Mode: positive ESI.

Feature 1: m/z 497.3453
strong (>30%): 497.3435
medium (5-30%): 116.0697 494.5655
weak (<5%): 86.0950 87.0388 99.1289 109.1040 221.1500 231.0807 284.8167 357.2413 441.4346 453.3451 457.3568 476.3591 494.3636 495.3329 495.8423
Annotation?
Low-mass fragments fit 116.0697 C5H10NO2+, 86.0950 C5H12N+. No confident formula. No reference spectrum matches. Observed at 481 s.

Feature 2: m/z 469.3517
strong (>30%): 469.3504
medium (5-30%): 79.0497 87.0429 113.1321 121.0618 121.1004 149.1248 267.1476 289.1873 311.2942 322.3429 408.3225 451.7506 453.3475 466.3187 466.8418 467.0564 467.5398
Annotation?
Low-mass fragments fit 121.1004 C9H13+, 113.1321 C8H17+, 87.0429 C4H7O2+. No confident formula. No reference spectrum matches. Observed at 475 s.

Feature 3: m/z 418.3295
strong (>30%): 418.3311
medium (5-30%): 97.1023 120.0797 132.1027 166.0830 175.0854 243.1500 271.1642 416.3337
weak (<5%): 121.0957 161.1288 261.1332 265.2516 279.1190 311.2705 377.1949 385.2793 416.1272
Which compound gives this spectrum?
Low-mass fragments fit 121.0957 C4H13N2O2+, 120.0797 C8H10N+. No confident formula. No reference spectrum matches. Observed at 465 s.

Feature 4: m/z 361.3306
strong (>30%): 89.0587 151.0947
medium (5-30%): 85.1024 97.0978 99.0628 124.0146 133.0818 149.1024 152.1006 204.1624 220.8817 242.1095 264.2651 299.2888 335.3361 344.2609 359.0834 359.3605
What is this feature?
Ion C21H45O4+, likely [M+H]+ of C21H44O4; structure open. This scan alone may not settle the call. Confidence 0.87. Observed at 462 s.
Peak assignments: 151.0947 C6H15O4+
Candidates for C21H44O4 [M+H]+, with the chance of each: 2-[2-(2-pentadecoxyethoxy)ethoxy]ethanol, CCCCCCCCCCCCCCCOCCOCCOCCO: 0.35 | 1-[2-[2-(2-heptoxyethoxy)ethoxy]ethoxy]octane, CCCCCCCCOCCOCCOCCOCCCCCCC: 0.03 | something else: 0.62

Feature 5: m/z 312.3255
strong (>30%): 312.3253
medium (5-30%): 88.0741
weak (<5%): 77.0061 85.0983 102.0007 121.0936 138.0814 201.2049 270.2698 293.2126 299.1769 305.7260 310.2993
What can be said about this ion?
Composition C20H42NO+; not identified further. This scan alone may not settle the call. Observed at 485 s.

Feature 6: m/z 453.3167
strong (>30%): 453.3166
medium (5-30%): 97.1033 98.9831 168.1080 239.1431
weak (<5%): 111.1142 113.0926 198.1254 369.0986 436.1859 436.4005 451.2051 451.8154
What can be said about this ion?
Tentative composition C24H46NaO6+. This scan alone may not settle the call. Observed at 484 s.

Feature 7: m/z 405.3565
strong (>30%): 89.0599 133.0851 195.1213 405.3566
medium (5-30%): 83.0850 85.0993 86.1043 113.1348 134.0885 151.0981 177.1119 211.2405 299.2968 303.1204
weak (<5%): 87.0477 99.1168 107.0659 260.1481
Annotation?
Ion C23H49O5+, likely [M+H]+ of C23H48O5; structure open. This scan alone may not settle the call. Confidence 0.75. Observed at 461 s.
Peak assignments: 83.0850 C6H11+ | 195.1213 C8H19O5+ | 211.2405 C15H31+ | 405.3566 C23H49O5+ precursor
Candidates for C23H48O5 [M+H]+, with the chance of each: 2-[2-[2-(2-pentadecoxyethoxy)ethoxy]ethoxy]ethanol, CCCCCCCCCCCCCCCOCCOCCOCCOCCO: 0.37 | CC(C)CCCC(C)CCCC(C)CCOCCOCCOCCOCCO: 0.03 | something else: 0.60

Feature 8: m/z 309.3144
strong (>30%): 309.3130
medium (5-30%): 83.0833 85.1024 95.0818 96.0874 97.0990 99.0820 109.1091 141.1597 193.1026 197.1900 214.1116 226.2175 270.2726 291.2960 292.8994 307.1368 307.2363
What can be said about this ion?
Tentative composition C21H41O+. This scan alone may not settle the call. Observed at 488 s.

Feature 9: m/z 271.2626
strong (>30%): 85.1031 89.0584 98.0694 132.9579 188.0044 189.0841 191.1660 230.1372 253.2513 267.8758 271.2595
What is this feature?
Tentative composition C17H35O2+. Observed at 475 s.

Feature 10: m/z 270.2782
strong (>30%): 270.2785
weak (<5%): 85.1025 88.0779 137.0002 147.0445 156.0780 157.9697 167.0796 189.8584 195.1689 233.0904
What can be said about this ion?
Composition C17H36NO+; not identified further. This scan alone may not settle the call. Observed at 460 s.

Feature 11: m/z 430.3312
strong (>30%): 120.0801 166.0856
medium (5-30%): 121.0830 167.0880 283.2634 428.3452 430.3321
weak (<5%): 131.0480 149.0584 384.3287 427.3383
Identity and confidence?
Tentatively the lipid FA 18:1 amide of phenylalanine (C27H43NO3, [M+H]+). Confidence 0.60. Observed at 459 s.
Peak assignments: 120.0801 C8H10N+ | 166.0856 C9H12NO2+ | 430.3321 C27H44NO3+ precursor

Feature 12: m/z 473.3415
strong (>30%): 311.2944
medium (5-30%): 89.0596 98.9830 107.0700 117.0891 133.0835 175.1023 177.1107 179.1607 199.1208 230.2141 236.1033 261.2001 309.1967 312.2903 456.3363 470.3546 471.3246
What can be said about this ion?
Low-mass fragments fit 107.0700 C4H11O3+, 89.0596 C4H9O2+. No confident formula. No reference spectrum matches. Observed at 476 s.

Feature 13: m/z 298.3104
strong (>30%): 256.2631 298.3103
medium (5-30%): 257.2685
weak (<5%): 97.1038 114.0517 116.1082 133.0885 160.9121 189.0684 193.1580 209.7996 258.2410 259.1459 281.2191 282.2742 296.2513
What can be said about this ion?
Ion C19H40NO+, likely [M+H]+ of C19H39NO; structure open. Class: Fatty Acyls. This scan alone may not settle the call. Confidence 0.91. Observed at 478 s.
Peak assignments: 256.2631 C16H34NO+ | 298.3103 C19H40NO+ precursor
Candidates for C19H39NO [M+H]+, with the chance of each: Hexadecanoic acid propylamide, CCCCCCCCCCCCCCCC(=O)NCCC: 0.20 | N,N-dimethylheptadecanamide, CCCCCCCCCCCCCCCCC(=O)N(C)C: 0.10 | something else: 0.70

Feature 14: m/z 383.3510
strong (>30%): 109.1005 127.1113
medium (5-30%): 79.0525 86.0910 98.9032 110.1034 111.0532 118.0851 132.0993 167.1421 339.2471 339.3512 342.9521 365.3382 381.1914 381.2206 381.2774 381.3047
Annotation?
Ion C24H47O3+, likely [M+H]+ of C24H46O3; structure open. Confidence 0.83. Observed at 470 s.
Peak assignments: 109.1005 C8H13+ | 127.1113 C8H15O+ | 167.1421 C11H19O+ | 365.3382 C24H45O2+

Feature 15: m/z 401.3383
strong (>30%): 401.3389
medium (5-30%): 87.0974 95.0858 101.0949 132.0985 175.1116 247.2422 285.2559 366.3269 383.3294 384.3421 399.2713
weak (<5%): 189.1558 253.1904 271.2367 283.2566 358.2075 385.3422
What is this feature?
Composition C27H45O2+; not identified further. This scan alone may not settle the call. Observed at 488 s.

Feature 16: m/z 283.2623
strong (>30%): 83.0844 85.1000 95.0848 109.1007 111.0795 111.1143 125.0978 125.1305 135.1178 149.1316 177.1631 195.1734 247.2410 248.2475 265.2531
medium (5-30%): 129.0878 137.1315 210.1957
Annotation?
Composition C18H35O2+; not identified further. Observed at 463 s.

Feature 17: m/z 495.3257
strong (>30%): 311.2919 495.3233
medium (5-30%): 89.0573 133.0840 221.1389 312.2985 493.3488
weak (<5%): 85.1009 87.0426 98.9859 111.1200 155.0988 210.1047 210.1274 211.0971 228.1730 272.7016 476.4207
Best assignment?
Tentative composition C26H48NaO7+. This ion alone may not settle the call. Confidence 0.71. Observed at 476 s.
Peak assignments: 85.1009 C6H13+ | 87.0426 C4H7O2+ | 311.2919 C20H39O2+ | 495.3233 C26H48NaO7+ precursor

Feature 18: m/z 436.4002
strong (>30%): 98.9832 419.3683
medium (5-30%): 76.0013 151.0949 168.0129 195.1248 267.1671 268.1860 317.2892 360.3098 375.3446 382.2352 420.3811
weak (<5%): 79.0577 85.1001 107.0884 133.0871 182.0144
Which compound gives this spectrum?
Tentative composition C24H54NO5+. This scan alone may not settle the call. Some main peaks are unassigned, so the spectrum may be mixed. Observed at 480 s.

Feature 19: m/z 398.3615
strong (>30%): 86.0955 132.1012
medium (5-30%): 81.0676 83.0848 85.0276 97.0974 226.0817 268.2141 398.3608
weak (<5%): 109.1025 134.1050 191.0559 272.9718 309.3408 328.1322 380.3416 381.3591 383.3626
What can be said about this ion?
Likely 4-methyl-2-(octadecanoylamino)pentanoic acid, CCCCCCCCCCCCCCCCCC(=O)NC(CC(C)C)C(=O)O or a close isomer (C24H47NO3, [M+H]+). Class: Carboxylic acids and derivatives. Confidence 0.73. Observed at 486 s.
Peak assignments: 83.0848 C6H11+ | 85.0276 C4H5O2+ | 86.0955 C5H12N+ | 132.1012 C6H14NO2+ | 398.3608 C24H48NO3+ precursor
Candidates for C24H47NO3 [M+H]+, with the chance of each: 4-methyl-2-(octadecanoylamino)pentanoic acid, CCCCCCCCCCCCCCCCCC(=O)NC(CC(C)C)C(=O)O: 0.41 | something else: 0.59

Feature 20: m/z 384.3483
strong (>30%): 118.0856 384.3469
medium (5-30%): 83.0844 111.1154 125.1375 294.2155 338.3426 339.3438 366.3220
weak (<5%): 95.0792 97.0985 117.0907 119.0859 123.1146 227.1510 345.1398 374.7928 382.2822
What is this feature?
Ion C23H46NO3+, likely [M+H]+ of C23H45NO3; structure open. This scan alone may not settle the call. Confidence 0.81. Observed at 475 s.
Peak assignments: 83.0844 C6H11+ | 111.1154 C8H15+ | 118.0856 C5H12NO2+ | 384.3469 C23H46NO3+ precursor

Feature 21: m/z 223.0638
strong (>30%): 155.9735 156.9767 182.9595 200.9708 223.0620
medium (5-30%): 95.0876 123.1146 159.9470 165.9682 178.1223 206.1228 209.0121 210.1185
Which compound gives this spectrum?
Tentative composition C9H19S3+. This scan alone may not settle the call. Some main peaks are unassigned, so the spectrum may be mixed. Observed at 489 s.

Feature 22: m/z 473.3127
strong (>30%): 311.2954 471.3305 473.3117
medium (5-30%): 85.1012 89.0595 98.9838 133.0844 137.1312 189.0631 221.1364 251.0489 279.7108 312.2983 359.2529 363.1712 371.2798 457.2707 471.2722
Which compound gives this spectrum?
Low-mass fragments fit 137.1312 C10H17+, 89.0595 C4H9O2+, 85.1012 C6H13+. No confident formula. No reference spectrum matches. Observed at 477 s.

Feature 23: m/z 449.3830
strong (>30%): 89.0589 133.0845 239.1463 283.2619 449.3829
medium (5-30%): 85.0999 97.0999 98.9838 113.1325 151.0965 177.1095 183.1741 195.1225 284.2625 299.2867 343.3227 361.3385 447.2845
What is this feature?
Ion C25H53O6+, likely [M+H]+ of C25H52O6; structure open. This scan alone may not settle the call. Confidence 0.84. Observed at 459 s.
Peak assignments: 85.0999 C6H13+ | 97.0999 C7H13+ | 113.1325 C8H17+ | 239.1463 C10H23O6+ | 449.3829 C25H53O6+ precursor
Candidates for C25H52O6 [M+H]+, with the chance of each: CCCCCCCCCCCCCCCOCCOCCOCCOCCOCCO: 0.31 | CCCCCCCCCCOCCOCCOCCOCCOCCOCCCCC: 0.05 | CCCCCCCCOCCOCCOCCOCCOCCOCCCCCCC: 0.05 | something else: 0.59

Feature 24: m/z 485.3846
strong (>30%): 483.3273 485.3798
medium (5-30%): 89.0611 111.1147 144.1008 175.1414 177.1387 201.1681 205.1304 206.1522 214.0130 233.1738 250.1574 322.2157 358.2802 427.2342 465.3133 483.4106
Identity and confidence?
Tentative composition C28H53O6+. This scan alone may not settle the call. Observed at 467 s.

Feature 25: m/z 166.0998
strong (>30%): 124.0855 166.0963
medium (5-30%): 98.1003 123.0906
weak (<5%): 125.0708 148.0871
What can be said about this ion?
No confident formula. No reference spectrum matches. Observed at 469 s.

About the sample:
Species: Homo sapiens
Instrument: maXis
Study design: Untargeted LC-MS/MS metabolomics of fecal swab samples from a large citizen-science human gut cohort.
Material: feces
Extract: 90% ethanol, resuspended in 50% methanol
Clinical group: unhealthy (not otherwise specified)
Study: AmericanGut3K dataset
Tags: Fecal
Repository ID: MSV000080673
